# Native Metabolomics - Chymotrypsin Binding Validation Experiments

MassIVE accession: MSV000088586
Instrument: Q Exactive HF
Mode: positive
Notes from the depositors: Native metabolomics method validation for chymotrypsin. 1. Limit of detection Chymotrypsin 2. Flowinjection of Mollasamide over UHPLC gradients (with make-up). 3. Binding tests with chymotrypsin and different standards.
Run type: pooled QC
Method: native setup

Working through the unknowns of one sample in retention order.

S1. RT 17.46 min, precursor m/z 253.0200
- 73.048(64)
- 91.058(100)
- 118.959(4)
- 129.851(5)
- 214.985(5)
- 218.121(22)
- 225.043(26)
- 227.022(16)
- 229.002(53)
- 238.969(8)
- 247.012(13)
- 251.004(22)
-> Reads as iron adduct ion (FeC7H17O4S+).

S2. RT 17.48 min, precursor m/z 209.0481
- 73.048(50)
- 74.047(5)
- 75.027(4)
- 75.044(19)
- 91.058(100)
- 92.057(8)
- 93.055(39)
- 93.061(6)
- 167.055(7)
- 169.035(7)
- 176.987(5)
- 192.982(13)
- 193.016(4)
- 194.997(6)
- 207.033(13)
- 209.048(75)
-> Likely metal adduct ion.

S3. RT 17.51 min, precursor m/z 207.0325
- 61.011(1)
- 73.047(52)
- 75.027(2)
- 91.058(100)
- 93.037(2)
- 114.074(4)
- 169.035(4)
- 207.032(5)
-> Likely metal adduct ion.

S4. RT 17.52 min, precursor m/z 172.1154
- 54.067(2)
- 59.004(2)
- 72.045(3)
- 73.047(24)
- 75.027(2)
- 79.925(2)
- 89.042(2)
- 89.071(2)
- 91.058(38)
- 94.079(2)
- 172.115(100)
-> No confident formula. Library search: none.

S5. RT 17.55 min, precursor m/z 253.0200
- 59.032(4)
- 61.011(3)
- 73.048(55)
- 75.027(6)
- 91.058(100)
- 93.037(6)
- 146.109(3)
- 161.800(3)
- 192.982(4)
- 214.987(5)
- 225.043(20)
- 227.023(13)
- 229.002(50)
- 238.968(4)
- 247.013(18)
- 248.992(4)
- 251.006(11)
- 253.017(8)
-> Reads as iron adduct ion (FeC7H17O4S+).

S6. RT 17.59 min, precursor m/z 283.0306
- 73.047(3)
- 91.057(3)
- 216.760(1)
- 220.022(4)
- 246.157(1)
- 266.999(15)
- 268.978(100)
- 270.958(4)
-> Likely inorganic or metal-containing ion.

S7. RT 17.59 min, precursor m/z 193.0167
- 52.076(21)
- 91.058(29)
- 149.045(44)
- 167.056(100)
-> Likely siloxane background ion.

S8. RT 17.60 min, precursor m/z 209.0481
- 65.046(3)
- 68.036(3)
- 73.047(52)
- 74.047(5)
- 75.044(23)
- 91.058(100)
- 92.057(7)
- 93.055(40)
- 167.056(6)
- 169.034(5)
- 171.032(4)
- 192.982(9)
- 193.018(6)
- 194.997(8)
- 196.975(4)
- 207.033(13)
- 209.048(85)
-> Likely metal adduct ion.
